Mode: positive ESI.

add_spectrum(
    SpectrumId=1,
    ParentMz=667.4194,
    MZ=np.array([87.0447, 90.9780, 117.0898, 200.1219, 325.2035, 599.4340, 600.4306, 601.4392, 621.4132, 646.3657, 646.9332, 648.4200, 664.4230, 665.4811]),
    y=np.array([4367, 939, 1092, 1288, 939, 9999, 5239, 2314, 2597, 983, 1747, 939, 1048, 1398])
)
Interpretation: Best ion formula, uncertain: C38H60NaO8+. A better scan would help confirm this. Elutes at 8.3 min.

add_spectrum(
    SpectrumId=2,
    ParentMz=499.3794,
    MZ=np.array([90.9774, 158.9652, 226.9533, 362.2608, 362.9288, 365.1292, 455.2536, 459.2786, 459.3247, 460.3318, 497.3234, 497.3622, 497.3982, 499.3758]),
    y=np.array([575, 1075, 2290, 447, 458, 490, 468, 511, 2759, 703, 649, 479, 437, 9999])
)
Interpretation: Best ion formula, uncertain: C32H51O4+. A better scan would help confirm this. Elutes at 8.0 min.

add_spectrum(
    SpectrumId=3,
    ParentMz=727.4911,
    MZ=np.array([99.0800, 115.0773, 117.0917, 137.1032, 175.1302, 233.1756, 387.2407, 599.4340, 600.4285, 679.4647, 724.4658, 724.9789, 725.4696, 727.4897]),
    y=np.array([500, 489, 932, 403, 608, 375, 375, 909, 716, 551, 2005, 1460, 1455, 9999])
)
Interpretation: By mass alone: 117.0917 C6H13O2+. Elutes at 8.3 min.

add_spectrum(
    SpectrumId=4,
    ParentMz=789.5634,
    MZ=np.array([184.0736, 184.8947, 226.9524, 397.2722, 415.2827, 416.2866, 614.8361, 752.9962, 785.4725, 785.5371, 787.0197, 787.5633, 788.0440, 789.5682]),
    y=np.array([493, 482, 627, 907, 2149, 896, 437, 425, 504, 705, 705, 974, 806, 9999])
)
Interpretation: Best ion formula, uncertain: C48H78NaO7+. Elutes at 8.1 min.

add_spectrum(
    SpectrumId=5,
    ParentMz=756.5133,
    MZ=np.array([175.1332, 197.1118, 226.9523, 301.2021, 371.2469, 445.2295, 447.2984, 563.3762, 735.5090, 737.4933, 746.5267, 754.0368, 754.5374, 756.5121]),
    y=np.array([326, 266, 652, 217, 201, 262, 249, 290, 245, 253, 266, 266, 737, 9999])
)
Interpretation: Best ion formula, uncertain: C41H75NO9P+. A better scan would help confirm this. Elutes at 8.5 min.

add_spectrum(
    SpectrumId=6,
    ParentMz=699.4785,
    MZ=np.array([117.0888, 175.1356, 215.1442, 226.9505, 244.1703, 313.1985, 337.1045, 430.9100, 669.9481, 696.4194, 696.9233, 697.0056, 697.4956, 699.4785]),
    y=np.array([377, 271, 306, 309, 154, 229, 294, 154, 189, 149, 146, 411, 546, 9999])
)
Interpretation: Best ion formula, uncertain: C40H68NaO8+. Another ion of the same compound would help confirm this. Elutes at 8.0 min.

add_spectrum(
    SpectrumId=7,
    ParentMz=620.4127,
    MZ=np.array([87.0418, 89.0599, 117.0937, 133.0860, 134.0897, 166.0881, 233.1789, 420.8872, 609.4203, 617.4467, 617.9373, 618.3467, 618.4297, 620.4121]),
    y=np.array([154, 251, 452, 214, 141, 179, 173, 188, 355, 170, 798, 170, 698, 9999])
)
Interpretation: By mass alone: 133.0860 C6H13O3+, 89.0599 C4H9O2+. Commonly read as 133.0860 (polyethylene glycol unit), 89.0599 (polyethylene glycol unit), though other structures fit. Elutes at 8.1 min.

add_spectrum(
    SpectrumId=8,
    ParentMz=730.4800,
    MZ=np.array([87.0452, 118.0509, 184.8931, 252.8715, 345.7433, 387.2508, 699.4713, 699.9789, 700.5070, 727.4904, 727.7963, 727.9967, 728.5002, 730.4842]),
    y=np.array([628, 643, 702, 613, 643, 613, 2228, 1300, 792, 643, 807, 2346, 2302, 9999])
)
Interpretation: Not annotated. Elutes at 8.1 min.

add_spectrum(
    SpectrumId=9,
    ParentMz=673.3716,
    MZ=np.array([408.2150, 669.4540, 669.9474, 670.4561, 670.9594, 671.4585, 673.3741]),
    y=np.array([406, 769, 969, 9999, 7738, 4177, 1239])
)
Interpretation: Best ion formula, uncertain: C39H54NaO8+. Another ion of the same compound would help confirm this. Some main peaks are unassigned, so the spectrum may be mixed. Elutes at 7.9 min.

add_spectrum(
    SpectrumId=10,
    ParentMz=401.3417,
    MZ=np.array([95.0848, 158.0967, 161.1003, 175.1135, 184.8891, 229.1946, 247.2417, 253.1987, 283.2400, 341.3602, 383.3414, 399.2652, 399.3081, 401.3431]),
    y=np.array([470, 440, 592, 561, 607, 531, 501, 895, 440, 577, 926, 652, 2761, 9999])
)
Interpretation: Best ion formula, uncertain: C27H45O2+. Elutes at 8.0 min.

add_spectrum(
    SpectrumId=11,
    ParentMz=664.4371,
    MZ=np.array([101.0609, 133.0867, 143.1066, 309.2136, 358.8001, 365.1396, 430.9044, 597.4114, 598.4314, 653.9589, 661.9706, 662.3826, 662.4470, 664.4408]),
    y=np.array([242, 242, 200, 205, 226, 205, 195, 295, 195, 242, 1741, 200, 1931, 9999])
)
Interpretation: By mass alone: 143.1066 C8H15O2+. Elutes at 8.1 min.

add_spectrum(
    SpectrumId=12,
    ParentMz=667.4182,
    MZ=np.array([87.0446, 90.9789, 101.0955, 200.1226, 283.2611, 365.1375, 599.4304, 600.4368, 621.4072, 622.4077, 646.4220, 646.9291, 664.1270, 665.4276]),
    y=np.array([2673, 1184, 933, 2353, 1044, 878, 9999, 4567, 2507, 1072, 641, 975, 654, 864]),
    assignment=["C4H7O2+", "C3NaO2+", "C6H13O+", "", "C18H35O2+", "", "", "C37H60O6+•", "", "", "", "", "", ""]
)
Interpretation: Best ion formula, uncertain: C38H60NaO8+. Elutes at 8.3 min.

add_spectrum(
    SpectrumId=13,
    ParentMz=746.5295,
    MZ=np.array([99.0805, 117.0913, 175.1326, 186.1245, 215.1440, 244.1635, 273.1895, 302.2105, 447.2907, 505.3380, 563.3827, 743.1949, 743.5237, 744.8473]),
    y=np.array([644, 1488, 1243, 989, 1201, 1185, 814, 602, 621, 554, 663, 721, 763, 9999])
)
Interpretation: By mass alone: 117.0913 C6H13O2+, 99.0805 C6H11O+. Elutes at 8.4 min.

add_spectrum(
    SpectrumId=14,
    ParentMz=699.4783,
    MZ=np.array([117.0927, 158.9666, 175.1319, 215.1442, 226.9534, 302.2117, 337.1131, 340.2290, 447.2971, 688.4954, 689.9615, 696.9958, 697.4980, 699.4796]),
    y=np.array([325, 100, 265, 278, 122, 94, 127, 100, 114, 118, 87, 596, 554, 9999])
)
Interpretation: Best ion formula, uncertain: C40H68NaO8+. Another ion of the same compound would help confirm this. Elutes at 8.0 min.

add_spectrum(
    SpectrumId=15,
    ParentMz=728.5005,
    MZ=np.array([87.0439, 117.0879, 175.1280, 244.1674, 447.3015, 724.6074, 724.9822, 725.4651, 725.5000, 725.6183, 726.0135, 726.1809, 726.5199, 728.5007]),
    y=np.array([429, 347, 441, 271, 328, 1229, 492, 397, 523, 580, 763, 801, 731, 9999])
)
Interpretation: By mass alone: 87.0439 C4H7O2+. Elutes at 8.1 min.

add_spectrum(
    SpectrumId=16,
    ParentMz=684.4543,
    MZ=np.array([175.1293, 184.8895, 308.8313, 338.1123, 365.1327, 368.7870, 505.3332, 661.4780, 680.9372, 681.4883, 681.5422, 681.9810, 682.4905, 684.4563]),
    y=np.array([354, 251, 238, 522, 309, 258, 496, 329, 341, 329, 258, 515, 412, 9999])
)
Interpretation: Best ion formula, uncertain: C44H60NO5+. What was isolated is the M+2 isotope of that ion. Elutes at 8.2 min.

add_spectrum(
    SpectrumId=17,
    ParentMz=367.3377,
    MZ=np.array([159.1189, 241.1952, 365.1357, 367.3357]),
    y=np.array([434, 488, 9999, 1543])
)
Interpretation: The ion is C27H43+. A better scan would help confirm this. Some main peaks are unassigned, so the spectrum may be mixed. Elutes at 7.9 min.

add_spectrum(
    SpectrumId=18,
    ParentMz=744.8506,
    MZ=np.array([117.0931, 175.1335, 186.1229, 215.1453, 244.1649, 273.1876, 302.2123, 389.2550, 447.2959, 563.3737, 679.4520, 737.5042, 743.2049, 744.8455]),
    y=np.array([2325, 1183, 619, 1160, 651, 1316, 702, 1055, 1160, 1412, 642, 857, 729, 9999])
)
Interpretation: Unassigned. Elutes at 8.4 min.

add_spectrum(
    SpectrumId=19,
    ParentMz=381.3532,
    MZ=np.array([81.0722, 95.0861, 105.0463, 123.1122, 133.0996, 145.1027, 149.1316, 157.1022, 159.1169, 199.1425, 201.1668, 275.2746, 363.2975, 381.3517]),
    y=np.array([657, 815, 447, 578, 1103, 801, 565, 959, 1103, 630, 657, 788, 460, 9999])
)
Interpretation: The ion is C28H45+. A better scan would help confirm this. Elutes at 8.1 min.

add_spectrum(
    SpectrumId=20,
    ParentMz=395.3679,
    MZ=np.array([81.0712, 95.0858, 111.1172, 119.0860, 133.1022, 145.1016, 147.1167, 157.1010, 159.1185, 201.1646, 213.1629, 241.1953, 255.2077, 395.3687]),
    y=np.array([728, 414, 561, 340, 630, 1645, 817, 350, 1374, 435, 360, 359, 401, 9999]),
    assignment=["", "C7H11+", "C8H15+", "C9H11+", "", "C11H13+", "C11H15+", "C12H13+", "", "C15H21+", "C16H21+", "C18H25+", "", "precursor"]
)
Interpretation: Best ion formula, uncertain: C29H47+. Class: Steroids and steroid derivatives. Elutes at 8.4 min.
Chance of each structure: 0.19 Ikshusterol, CCC(CCC(C)C1CCC2C3C(O)C=C4CC(O)CCC4(C)C3CCC12C)C(C)C as [M+H-2H2O]+; 0.04 Stigmast-4-ene-3,6-diol, CCC(CCC(C)C1CCC2C3CC(O)C4=CC(O)CCC4(C)C3CCC12C)C(C)C as [M+H-2H2O]+; 0.04 CCC(CCC(C)C1CCC2C3C=CC4=CC=CCC4(C)C3CCC12C)C(C)C as [M+H]+; 0.73 other

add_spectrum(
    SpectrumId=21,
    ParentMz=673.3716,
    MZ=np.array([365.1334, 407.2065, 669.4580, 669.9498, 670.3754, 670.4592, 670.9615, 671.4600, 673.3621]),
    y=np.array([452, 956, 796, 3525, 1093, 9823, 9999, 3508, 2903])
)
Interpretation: Best ion formula, uncertain: C39H54NaO8+. Another ion of the same compound would help confirm this. Some main peaks are unassigned, so the spectrum may be mixed. Elutes at 7.9 min.

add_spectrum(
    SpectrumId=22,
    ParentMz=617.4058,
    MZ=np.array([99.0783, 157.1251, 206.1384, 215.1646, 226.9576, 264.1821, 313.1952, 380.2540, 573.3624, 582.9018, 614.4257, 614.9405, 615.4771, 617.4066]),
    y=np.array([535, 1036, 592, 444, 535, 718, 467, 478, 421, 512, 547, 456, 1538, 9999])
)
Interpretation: Best ion formula, uncertain: C36H57O8+. A better scan would help confirm this. Elutes at 8.5 min.

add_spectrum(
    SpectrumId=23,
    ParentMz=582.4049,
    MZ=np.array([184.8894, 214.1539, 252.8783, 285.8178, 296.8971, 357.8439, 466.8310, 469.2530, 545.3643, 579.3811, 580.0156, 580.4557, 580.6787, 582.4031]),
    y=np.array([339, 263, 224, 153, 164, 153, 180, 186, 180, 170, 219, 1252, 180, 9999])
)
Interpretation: No annotation. Elutes at 8.5 min.

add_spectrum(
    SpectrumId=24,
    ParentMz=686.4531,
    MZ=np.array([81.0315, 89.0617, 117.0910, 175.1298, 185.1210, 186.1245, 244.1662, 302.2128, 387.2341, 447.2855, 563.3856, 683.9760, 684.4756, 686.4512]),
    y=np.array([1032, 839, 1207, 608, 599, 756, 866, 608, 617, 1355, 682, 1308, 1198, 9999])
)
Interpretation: Best ion formula, uncertain: C35H70KNO7P+. Another ion of the same compound would help confirm this. Elutes at 8.1 min.

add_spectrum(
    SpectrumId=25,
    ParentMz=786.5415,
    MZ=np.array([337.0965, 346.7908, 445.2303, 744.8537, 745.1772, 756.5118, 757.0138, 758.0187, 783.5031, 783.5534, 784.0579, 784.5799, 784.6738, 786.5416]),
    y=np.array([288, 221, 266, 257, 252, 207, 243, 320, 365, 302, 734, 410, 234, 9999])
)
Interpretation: Best ion formula, uncertain: C46H77NO7P+. A better scan would help confirm this. Elutes at 8.5 min.

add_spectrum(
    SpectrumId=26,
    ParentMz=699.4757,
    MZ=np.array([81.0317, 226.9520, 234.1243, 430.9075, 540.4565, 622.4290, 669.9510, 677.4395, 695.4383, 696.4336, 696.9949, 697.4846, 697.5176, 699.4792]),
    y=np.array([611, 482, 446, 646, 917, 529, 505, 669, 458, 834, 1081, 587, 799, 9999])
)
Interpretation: Best ion formula, uncertain: C40H68NaO8+. Another ion of the same compound would help confirm this. Elutes at 7.9 min.

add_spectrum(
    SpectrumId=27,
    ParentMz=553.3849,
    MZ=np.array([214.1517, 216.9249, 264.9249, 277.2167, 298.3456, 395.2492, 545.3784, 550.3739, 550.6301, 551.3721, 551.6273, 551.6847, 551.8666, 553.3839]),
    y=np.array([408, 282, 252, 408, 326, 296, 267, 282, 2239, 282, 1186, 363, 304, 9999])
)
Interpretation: No annotation. Elutes at 8.3 min.

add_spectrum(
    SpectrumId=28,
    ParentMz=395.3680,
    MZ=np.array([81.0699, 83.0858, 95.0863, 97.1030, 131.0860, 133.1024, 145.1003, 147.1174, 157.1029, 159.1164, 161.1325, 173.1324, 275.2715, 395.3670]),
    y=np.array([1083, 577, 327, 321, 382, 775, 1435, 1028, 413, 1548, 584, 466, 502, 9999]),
    assignment=["C6H9+", "C6H11+", "C7H11+", "", "C10H11+", "", "C11H13+", "C11H15+", "", "C12H15+", "C12H17+", "C13H17+", "C20H35+", "precursor"]
)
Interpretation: Best ion formula, uncertain: C29H47+. Class: Steroids and steroid derivatives. Elutes at 8.3 min.
Chance of each structure: 0.19 Ikshusterol, CCC(CCC(C)C1CCC2C3C(O)C=C4CC(O)CCC4(C)C3CCC12C)C(C)C as [M+H-2H2O]+; 0.04 Stigmast-4-ene-3,6-diol, CCC(CCC(C)C1CCC2C3CC(O)C4=CC(O)CCC4(C)C3CCC12C)C(C)C as [M+H-2H2O]+; 0.04 CCC(CCC(C)C1CCC2C3C=CC4=CC=CCC4(C)C3CCC12C)C(C)C as [M+H]+; 0.73 other

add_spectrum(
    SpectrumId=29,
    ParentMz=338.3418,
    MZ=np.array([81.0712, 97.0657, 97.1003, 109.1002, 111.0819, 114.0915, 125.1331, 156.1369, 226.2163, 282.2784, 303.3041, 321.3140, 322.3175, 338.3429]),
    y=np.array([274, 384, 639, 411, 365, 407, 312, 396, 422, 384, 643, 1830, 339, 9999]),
    assignment=["", "", "C7H13+", "C8H13+", "", "C6H12NO+", "C9H17+", "", "C14H28NO+", "C18H36NO+ (loss of C4H8)", "C22H39+ (loss of H2O + NH3)", "C22H41O+ (loss of NH3)", "", "precursor"]
)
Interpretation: Probably FA 22:1 amide, C22H43NO, as [M+H]+. Elutes at 8.3 min.

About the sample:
Species: Homo sapiens
Mass spectrometer: maXis
Material: feces
Data set: Danone fermentation study
